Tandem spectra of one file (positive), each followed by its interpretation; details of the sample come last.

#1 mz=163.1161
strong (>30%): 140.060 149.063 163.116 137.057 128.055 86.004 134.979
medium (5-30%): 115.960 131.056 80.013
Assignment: Unassigned. RT 338 s.

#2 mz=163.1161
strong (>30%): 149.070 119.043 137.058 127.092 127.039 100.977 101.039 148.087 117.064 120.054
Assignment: No annotation. RT 343 s.

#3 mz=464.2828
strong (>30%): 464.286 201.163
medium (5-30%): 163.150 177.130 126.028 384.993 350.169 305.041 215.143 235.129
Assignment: Ion formula C26H42NO4S+; adduct and structure open. A better scan would help confirm this. RT 343 s.

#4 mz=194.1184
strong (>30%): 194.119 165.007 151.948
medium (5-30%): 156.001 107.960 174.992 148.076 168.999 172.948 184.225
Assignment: Ion formula probably C11H16NO2+. A better scan would help confirm this. Some main peaks are unassigned, so the spectrum may be mixed. RT 351 s.

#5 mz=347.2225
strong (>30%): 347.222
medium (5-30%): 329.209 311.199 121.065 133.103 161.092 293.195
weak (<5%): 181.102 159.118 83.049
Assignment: Ion C21H31O4+, likely [M+H]+ of C21H30O4; structure open. RT 352 s.

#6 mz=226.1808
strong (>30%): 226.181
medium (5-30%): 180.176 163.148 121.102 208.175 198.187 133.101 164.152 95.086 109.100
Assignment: Ion formula C13H24NO2+; adduct and structure open. RT 355 s.

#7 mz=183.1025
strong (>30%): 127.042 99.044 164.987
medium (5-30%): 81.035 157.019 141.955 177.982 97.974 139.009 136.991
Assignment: Ion formula probably C10H15O3+. A better scan would help confirm this. Some main peaks are unassigned, so the spectrum may be mixed. RT 356 s.

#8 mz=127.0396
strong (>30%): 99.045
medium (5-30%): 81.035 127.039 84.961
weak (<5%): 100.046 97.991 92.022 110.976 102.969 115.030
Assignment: Ion formula probably C6H7O3+. A better scan would help confirm this. RT 356 s.
Assigned peaks: m/z 127.039 C6H7O3+ precursor | m/z 99.045 C5H7O2+ | m/z 81.035 C5H5O+

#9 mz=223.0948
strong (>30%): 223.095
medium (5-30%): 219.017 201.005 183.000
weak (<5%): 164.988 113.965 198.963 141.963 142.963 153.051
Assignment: Not annotated. RT 357 s.

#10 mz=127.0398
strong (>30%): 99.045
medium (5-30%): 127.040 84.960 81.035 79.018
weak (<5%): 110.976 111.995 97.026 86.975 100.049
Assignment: Mass differences fit CO to 99.045, CH2O2 to 81.035. Fragments with one fitting formula: 99.045 C5H7O2+, 79.018 C5H3O+. RT 357 s.

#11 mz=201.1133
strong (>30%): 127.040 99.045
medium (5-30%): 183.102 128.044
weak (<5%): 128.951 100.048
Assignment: Ion formula probably C10H17O4+. Another ion of the same compound would help confirm this. RT 357 s.
Assigned peaks: m/z 183.102 C10H15O3+ | m/z 127.040 C6H7O3+ | m/z 99.045 C5H7O2+

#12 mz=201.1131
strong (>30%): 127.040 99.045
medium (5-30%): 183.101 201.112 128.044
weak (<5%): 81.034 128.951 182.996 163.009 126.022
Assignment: Ion formula probably C10H17O4+. Another ion of the same compound would help confirm this. RT 358 s.
Assigned peaks: m/z 201.112 C10H17O4+ precursor | m/z 127.040 C6H7O3+ | m/z 99.045 C5H7O2+ | m/z 81.034 C5H5O+

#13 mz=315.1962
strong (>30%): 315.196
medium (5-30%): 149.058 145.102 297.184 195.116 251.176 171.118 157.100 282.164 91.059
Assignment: Ion C20H27O3+, likely [M+H]+ of C20H26O3; structure open. RT 359 s.

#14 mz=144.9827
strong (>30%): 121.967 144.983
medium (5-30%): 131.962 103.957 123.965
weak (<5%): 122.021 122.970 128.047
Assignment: Reads as inorganic or metal-containing ion. RT 360 s.

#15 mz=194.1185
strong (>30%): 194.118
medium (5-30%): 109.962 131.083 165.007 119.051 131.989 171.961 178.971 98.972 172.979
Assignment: Ion formula probably C11H16NO2+. A better scan would help confirm this. Some main peaks are unassigned, so the spectrum may be mixed. RT 361 s.

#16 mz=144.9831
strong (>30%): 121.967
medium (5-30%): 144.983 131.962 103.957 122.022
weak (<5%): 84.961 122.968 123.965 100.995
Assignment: Likely chromium adduct ion: CrC2H7NO3+. RT 362 s.

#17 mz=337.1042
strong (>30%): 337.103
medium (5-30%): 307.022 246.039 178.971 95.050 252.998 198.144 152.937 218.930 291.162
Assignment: Fragments with one fitting formula: 95.050 C6H7O+. RT 362 s.

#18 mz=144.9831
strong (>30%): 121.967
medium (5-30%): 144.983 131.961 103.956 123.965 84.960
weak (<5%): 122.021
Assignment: Likely chromium adduct ion: CrC2H7NO3+. A better scan would help confirm this. RT 362 s.

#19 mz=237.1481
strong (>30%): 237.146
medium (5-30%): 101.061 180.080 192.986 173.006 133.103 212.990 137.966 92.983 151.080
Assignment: No confident match or formula. RT 363 s.

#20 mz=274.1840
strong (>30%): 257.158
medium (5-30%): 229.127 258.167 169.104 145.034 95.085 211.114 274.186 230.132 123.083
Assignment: Ion formula C14H28NO2S+; adduct and structure open. A better scan would help confirm this. RT 363 s.
Assigned peaks: m/z 274.186 C14H28NO2S+ precursor | m/z 257.158 C14H25O2S+ | m/z 229.127 C12H21O2S+ | m/z 95.085 C7H11+

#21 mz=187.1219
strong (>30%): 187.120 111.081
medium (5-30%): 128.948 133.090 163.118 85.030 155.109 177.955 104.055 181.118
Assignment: Mass differences fit 3 H2O to 133.090. RT 365 s.

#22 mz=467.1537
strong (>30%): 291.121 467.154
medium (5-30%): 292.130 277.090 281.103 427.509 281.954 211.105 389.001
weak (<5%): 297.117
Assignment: Ion formula probably C20H28NaO11+. A better scan would help confirm this. RT 366 s.
Assigned peaks: m/z 467.154 C20H28NaO11+ precursor | m/z 292.130 C14H21NaO5+• | m/z 291.121 C14H20NaO5+ | m/z 281.103 C14H17O6+

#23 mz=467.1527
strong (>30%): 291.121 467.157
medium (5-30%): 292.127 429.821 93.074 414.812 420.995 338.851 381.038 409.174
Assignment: Ion formula probably C20H28NaO11+. RT 367 s.

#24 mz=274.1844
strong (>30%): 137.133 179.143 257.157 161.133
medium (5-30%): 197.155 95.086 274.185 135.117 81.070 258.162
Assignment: Ion formula probably C14H28NO2S+. RT 368 s.
Assigned peaks: m/z 274.185 C14H28NO2S+ precursor | m/z 197.155 C12H21O2+ | m/z 179.143 C12H19O+ | m/z 161.133 C12H17+ | m/z 137.133 C10H17+ | m/z 135.117 C10H15+ | m/z 95.086 C7H11+ | m/z 81.070 C6H9+

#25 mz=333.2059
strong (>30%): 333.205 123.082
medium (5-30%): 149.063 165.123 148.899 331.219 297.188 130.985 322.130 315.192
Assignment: Fragments with one fitting formula: 123.082 C8H11O+. RT 368 s.

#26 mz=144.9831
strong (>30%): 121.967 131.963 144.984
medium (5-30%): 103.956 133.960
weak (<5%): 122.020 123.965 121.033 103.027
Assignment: Likely chromium adduct ion: CrC2H7NO3+. A better scan would help confirm this. RT 369 s.

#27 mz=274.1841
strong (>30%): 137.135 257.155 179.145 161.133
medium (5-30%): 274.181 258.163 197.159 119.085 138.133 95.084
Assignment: Ion formula C14H28NO2S+; adduct and structure open. A better scan would help confirm this. RT 370 s.

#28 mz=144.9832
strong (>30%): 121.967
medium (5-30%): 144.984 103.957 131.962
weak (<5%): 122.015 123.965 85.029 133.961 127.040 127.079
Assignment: Reads as inorganic or metal-containing ion. RT 371 s.

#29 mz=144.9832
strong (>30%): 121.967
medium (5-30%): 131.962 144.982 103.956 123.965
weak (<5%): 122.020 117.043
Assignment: Likely chromium adduct ion: CrC2H7NO3+. A better scan would help confirm this. RT 373 s.

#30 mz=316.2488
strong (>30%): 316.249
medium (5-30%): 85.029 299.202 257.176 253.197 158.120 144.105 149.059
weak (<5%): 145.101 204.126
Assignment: Ion formula probably C17H34NO4+. RT 378 s.

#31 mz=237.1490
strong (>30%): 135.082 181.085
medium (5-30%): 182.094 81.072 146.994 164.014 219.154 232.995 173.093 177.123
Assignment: Ion formula C14H21O3+; adduct and structure open. A better scan would help confirm this. RT 378 s.

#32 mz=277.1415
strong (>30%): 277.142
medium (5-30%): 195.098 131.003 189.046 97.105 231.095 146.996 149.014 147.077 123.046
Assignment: Ion formula C14H22NaO4+; adduct and structure open. Another ion of the same compound would help confirm this. RT 379 s.

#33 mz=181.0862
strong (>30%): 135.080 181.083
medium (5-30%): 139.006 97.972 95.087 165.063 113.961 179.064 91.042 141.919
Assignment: Mass differences fit CH2O2 to 135.080, C3H2O3 to 95.087. RT 380 s.

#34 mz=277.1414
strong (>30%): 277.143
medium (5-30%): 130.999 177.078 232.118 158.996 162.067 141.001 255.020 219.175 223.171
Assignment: Ion formula C14H22NaO4+; adduct and structure open. Another ion of the same compound would help confirm this. Some main peaks are unassigned, so the spectrum may be mixed. RT 380 s.

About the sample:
Species: Mus musculus
MS platform: maXis 4G
Study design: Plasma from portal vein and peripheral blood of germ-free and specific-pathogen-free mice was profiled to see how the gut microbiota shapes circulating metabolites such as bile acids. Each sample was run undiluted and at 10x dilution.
Material: peripheral blood plasma
Dose: undiluted
Setting: germ-free
Extract: methanol
Data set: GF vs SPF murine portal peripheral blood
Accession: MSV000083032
